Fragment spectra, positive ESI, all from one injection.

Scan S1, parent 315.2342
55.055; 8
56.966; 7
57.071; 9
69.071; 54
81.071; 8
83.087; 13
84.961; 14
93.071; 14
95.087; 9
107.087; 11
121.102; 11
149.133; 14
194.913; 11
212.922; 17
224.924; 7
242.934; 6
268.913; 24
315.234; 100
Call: Fragments with one fitting formula: 149.133 C11H17+. Eluted at 5.8 min.

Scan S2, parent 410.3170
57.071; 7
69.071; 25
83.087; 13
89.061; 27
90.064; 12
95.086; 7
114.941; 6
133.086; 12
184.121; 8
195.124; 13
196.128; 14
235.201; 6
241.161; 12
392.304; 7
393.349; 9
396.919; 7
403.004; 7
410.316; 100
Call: Fragments with one fitting formula: 133.086 C6H13O3+, 95.086 C7H11+. Eluted at 6.0 min.

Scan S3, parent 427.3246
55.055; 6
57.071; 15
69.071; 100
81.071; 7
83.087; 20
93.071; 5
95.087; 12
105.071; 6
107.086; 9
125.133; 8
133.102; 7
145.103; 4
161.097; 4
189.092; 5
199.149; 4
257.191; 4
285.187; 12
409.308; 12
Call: Fragments with one fitting formula: 133.102 C10H13+, 125.133 C9H17+, 105.071 C8H9+. Eluted at 6.0 min.

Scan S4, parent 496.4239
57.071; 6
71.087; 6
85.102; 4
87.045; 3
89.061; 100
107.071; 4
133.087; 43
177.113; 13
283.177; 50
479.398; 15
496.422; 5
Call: Neutral losses: NH3 to 479.398. Fragments with one fitting formula: 133.087 C6H13O3+. Eluted at 6.1 min.

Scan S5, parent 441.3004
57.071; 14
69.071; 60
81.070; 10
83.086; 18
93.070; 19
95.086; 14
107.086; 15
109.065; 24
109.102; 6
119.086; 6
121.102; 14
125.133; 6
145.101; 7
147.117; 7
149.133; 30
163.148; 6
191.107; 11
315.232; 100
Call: Likely formula C28H40O4 ([M+H]+, ion C28H41O4+). (p = 0.83). Eluted at 6.2 min.
Peak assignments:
57.071 C4H9+
69.071 C5H9+
81.070 C6H9+
83.086 C6H11+
93.070 C7H9+
95.086 C7H11+
107.086 C8H11+
109.065 C7H9O+
109.102 C8H13+
119.086 C9H11+
121.102 C9H13+
125.133 C9H17+
145.101 C11H13+
147.117 C11H15+
149.133 C11H17+
163.148 C12H19+
191.107 C12H15O2+
315.232 C21H31O2+
Chance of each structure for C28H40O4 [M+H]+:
Jiangxienone, CC(C)C(C)C=CC(C)C1CCC2C(=CC(=O)OC3(C)CCC=CC3=O)C(=O)CCC21C 0.16
none of these 0.84

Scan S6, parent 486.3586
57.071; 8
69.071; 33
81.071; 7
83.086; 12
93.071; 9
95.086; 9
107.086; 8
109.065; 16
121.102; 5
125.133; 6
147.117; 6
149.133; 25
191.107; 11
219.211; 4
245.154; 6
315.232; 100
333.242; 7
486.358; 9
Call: Fragments with one fitting formula: 149.133 C11H17+, 147.117 C11H15+, 125.133 C9H17+, 121.102 C9H13+, 109.065 C7H9O+, 107.086 C8H11+, 95.086 C7H11+, 93.071 C7H9+, 83.086 C6H11+, 81.071 C6H9+. Eluted at 6.2 min.

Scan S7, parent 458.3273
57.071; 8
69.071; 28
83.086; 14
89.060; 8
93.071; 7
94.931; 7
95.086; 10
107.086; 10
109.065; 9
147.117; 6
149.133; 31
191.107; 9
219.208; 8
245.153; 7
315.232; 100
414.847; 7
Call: Tentatively Jiangxienone, CC(C)C(C)C=CC(C)C1CCC2C(=CC(=O)OC3(C)CCC=CC3=O)C(=O)CCC21C (C28H40O4, [M+NH4]+). (p = 0.55). Eluted at 6.2 min.
Peak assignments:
57.071 C4H9+
69.071 C5H9+
83.086 C6H11+
93.071 C7H9+
95.086 C7H11+
107.086 C8H11+
109.065 C7H9O+
147.117 C11H15+
149.133 C11H17+
191.107 C12H15O2+
245.153 C16H21O2+
315.232 C21H31O2+
Chance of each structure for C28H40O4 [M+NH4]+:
Jiangxienone, CC(C)C(C)C=CC(C)C1CCC2C(=CC(=O)OC3(C)CCC=CC3=O)C(=O)CCC21C 0.55
none of these 0.45

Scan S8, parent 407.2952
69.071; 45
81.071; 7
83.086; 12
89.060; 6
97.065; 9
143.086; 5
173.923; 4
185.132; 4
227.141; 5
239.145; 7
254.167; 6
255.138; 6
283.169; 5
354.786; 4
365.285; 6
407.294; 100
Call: Neutral losses: C2H2O to 365.285. Fragments with one fitting formula: 143.086 C11H11+, 97.065 C6H9O+, 89.060 C4H9O2+, 83.086 C6H11+. Eluted at 6.3 min.

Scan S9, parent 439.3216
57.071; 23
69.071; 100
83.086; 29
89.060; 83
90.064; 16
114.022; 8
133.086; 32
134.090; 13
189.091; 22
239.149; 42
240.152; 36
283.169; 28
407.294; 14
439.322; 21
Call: Fragments with one fitting formula: 133.086 C6H13O3+, 89.060 C4H9O2+, 83.086 C6H11+. Eluted at 6.4 min.

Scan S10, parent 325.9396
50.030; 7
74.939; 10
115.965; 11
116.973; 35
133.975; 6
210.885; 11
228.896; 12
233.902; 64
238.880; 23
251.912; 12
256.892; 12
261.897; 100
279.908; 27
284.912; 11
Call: Reads as inorganic or metal-containing ion. (p = 0.80). Eluted at 6.5 min.

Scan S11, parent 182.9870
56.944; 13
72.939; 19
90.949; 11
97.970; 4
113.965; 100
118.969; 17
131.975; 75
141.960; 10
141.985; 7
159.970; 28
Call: Reads as inorganic or metal-containing ion. (p = 0.80). Eluted at 6.6 min.

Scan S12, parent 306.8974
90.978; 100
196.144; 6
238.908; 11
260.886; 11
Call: Reads as inorganic or metal-containing ion. (p = 0.65). Eluted at 6.6 min.

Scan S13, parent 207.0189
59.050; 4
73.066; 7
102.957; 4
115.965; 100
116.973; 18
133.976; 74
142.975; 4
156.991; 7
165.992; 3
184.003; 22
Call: Reads as inorganic or metal-containing ion. (p = 0.80). Eluted at 6.6 min.

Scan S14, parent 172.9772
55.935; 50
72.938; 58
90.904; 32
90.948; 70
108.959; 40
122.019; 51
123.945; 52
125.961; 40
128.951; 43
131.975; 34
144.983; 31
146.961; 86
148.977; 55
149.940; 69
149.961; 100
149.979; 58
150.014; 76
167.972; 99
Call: Reads as inorganic or metal-containing ion. (p = 0.80). Eluted at 9.0 min.

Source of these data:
Species: Solanum tuberosum
Instrument: Orbitrap
Study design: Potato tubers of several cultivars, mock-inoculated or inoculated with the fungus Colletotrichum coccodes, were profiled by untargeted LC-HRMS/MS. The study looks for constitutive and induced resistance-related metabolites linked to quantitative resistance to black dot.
Material: tuber skin (periderm)
Extract: methanol with 1% acetic acid
Keywords: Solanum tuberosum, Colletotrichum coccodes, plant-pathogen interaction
